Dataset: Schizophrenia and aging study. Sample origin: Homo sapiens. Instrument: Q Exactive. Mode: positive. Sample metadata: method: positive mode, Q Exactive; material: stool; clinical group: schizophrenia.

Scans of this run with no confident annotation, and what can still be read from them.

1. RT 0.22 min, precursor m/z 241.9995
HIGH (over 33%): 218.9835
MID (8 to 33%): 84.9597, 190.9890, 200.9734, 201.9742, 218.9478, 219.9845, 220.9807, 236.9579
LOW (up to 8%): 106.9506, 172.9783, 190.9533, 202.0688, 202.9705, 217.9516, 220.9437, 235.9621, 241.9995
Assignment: Reads as inorganic or metal-containing ion. (p = 0.80)

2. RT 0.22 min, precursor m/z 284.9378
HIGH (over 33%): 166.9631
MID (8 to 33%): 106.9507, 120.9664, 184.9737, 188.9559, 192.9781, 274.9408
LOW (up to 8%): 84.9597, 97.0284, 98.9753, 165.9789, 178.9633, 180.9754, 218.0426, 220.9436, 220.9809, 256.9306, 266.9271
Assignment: Reads as inorganic or metal-containing ion. (p = 0.65)

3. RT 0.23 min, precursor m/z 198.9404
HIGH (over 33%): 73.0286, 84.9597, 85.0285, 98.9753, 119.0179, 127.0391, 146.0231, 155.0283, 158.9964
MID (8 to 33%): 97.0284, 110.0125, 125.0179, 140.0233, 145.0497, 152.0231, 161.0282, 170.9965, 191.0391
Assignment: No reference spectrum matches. No formula scored well.

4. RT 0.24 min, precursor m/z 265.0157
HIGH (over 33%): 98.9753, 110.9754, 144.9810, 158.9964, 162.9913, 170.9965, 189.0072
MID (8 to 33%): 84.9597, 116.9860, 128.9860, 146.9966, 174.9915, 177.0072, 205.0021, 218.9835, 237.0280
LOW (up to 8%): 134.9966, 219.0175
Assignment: Reads as calcium adduct ion (CaC12H10O3Na+). (p = 0.73)

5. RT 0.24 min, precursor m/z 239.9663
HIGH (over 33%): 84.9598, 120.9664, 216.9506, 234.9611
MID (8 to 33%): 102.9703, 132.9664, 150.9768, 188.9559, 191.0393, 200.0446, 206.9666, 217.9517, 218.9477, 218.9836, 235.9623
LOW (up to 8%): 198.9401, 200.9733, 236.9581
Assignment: Reads as inorganic or metal-containing ion. (p = 0.80)

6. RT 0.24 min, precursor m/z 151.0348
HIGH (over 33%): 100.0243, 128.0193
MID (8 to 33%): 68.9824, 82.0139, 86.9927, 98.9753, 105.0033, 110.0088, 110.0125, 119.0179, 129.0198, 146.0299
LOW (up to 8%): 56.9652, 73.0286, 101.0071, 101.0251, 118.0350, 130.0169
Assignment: Reads as magnesium adduct ion (MgC5H7N2O2+). (p = 0.79)

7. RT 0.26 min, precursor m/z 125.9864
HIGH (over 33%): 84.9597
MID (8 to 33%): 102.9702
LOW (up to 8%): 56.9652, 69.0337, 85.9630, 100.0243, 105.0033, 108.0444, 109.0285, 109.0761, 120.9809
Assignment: Reads as calcium adduct ion (CaC3H4NO2+). (p = 0.65)

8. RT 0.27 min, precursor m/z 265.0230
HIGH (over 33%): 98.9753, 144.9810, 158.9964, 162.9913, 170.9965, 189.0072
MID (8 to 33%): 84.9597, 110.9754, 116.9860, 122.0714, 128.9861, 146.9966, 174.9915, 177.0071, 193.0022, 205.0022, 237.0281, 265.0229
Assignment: Reads as calcium adduct ion (CaC7H13O8+). (p = 0.97)

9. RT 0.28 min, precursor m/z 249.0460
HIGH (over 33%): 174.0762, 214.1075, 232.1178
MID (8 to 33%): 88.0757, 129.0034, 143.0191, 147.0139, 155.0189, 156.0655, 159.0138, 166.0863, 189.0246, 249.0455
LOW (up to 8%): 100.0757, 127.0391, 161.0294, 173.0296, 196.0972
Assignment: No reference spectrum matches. No formula scored well. Mass differences fit C2H4O2 to 189.0246.

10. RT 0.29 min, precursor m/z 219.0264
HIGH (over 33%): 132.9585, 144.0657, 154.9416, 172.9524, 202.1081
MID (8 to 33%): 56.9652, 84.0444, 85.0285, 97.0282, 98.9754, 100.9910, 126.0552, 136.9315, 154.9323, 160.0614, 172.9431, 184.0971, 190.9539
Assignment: Tentative composition C6H12KO6+. A better scan would help confirm this. Much of the strong signal is not assigned to this ion.

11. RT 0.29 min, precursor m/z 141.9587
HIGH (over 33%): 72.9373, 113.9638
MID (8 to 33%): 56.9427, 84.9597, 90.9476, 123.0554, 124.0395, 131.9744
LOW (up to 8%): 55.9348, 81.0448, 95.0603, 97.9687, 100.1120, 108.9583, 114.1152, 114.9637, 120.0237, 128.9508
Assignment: Reads as inorganic or metal-containing ion. (p = 0.80)

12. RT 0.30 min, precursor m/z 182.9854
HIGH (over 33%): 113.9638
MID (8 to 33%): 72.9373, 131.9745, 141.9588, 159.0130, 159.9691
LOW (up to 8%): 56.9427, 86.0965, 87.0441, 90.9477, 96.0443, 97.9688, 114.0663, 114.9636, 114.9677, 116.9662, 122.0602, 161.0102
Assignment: Reads as inorganic or metal-containing ion. (p = 0.80)

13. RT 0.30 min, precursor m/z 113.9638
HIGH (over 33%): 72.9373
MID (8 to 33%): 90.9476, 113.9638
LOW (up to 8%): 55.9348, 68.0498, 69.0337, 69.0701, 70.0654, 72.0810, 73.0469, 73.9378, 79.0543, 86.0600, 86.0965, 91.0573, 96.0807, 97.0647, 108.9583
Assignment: Reads as iron adduct ion (FeC2H4NO+). (p = 0.97)

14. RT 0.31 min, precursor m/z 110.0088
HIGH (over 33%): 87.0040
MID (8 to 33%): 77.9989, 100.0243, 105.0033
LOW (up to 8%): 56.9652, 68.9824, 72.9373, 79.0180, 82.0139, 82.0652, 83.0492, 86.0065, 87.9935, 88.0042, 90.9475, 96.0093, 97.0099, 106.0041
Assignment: Reads as magnesium adduct ion (MgC3H4NO2+). (p = 0.94)

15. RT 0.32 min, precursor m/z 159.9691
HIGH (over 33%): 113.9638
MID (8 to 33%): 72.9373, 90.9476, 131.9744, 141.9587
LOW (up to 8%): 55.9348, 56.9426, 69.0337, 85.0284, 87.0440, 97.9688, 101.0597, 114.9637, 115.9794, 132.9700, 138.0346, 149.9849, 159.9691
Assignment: Reads as inorganic or metal-containing ion. (p = 0.80)

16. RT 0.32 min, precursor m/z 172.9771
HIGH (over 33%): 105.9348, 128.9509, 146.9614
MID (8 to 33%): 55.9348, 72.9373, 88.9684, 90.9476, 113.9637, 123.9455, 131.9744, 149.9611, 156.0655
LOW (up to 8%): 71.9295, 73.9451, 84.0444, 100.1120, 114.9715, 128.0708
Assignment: Reads as inorganic or metal-containing ion. (p = 0.80)

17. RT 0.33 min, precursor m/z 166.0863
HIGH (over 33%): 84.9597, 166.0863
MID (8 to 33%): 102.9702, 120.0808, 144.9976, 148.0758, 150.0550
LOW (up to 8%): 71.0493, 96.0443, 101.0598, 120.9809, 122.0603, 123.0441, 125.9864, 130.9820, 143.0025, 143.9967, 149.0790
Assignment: The ion is C9H12NO2+.

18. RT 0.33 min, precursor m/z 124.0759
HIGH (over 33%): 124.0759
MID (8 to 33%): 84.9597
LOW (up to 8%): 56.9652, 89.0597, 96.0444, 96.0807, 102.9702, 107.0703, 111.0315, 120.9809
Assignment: The ion is C7H10NO+. A better scan would help confirm this.

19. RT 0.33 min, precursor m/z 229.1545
HIGH (over 33%): 229.1545 [C11H21N2O3+ precursor]
MID (8 to 33%): 70.0654 [C4H8N+], 113.9638, 142.0864 [C7H12NO2+ (C4H9NO lost)]
LOW (up to 8%): 84.0445 [C4H6NO+], 86.0602 [C4H8NO+], 98.0600 [C5H8NO+], 100.0755 [C5H10NO+], 125.0964 [C8H13O+], 143.1067 [C8H15O2+ (C3H6N2O lost)], 155.9741, 172.0968 [C8H14NO3+ (C3H7N lost)], 194.0816, 194.1542, 201.9801, 211.1078, 212.0916, 212.1646
Assignment: Likely formula C11H20N2O3 ([M+H]+, ion C11H21N2O3+). (p = 0.82)

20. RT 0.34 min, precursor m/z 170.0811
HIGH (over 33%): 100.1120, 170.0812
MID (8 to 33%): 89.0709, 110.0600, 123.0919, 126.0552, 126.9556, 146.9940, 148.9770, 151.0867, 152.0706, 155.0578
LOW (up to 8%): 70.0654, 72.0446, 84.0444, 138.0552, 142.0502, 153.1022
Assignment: The ion is C8H12NO3+.

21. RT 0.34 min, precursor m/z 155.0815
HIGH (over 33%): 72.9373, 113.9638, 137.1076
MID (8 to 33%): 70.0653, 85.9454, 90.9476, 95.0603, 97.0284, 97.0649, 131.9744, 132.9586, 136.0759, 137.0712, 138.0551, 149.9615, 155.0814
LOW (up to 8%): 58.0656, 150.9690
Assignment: Tentative composition C7H11N2O2+. Much of the strong signal is not assigned to this ion.

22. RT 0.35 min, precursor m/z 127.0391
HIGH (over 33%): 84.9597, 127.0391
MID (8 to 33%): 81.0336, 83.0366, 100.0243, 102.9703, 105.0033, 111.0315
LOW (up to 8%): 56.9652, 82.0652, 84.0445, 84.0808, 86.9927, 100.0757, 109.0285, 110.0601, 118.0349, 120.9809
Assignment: Tentative composition C6H7O3+. A better scan would help confirm this.

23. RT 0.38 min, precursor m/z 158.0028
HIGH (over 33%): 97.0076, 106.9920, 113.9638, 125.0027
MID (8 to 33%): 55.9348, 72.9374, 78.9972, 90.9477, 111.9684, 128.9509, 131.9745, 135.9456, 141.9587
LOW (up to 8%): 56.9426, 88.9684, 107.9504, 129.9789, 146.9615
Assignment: Reads as iron adduct ion (FeC5H10O2+). A better scan would help confirm this. (p = 0.95)

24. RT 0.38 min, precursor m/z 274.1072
HIGH (over 33%): 274.1075 [C15H16NO4+ precursor]
MID (8 to 33%): 215.0941 [C13H13NO2+•]
LOW (up to 8%): 52.9409, 70.0653 [C4H8N+], 72.0548, 76.0481, 85.0284 [C4H5O2+], 102.1235, 130.0501 [C5H8NO3+], 230.1389, 258.1340
Assignment: Tentative composition C15H16NO4+. (p = 0.52)

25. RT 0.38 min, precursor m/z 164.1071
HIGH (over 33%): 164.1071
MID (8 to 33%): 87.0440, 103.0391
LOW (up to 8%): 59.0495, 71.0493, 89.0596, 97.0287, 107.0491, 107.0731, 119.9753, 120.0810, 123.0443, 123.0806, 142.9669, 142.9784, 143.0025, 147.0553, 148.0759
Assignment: Tentative composition C10H14NO+.
